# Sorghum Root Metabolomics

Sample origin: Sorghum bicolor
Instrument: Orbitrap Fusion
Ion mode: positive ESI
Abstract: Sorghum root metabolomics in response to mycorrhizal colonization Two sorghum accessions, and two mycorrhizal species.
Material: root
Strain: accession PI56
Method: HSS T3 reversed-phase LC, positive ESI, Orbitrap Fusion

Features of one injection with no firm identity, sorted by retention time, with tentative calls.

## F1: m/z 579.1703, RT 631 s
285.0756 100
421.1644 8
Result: Ion formula probably C27H31O14+.
Candidates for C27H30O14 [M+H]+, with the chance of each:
  COc1cc(O)c2c(=O)cc(-c3ccc(OC4OCC(O)C(OC5OC(CO)C(O)C(O)C5O)C4O)cc3)oc2c1: 0.07
  COc1ccc(-c2coc3cc(OC4OC(CO)C(O)C(O)C4OC4OCC(O)(CO)C4O)cc(O)c3c2=O)cc1: 0.05
  COc1cc(O)c2c(=O)cc(-c3ccc(OC4OC(CO)C(O)C(OC5OCC(O)C(O)C5O)C4O)cc3)oc2c1: 0.03
  other: 0.85

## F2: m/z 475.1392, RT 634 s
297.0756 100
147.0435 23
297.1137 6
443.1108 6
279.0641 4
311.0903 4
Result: Fragments: 297.0756 C17H13O5+, 147.0435 C9H7O2+. Ion formula probably C27H23O8+.

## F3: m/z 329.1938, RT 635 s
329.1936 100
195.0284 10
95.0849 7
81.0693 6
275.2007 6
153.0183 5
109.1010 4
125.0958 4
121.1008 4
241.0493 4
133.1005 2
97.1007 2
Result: Small ions: 133.1005 C10H13+, 125.0958 C8H13O+, 121.1008 C9H13+, 109.1010 C8H13+, 97.1007 C7H13+, 95.0849 C7H11+, 81.0693 C6H9+.

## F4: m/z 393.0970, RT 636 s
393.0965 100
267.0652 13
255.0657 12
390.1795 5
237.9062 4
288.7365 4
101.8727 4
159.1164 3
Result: Ion formula probably C22H17O7+.

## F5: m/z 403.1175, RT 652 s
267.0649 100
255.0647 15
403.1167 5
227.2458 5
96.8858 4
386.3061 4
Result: Formula candidates: C24H19O6+ 0.68. Top candidate: [M+H]+ of C24H18O6.

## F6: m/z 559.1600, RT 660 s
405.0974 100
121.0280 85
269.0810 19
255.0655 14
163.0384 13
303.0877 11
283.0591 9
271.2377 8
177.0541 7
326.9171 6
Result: Ion formula probably C31H27O10+. This ion alone may not settle the call.

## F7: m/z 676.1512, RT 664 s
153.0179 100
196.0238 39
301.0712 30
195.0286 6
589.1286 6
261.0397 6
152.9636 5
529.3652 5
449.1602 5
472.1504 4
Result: Ion formula probably C30H30NO17+.

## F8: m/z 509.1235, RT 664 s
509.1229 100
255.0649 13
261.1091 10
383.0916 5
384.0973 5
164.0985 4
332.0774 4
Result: Ion formula probably C30H21O8+. This ion alone may not settle the call.
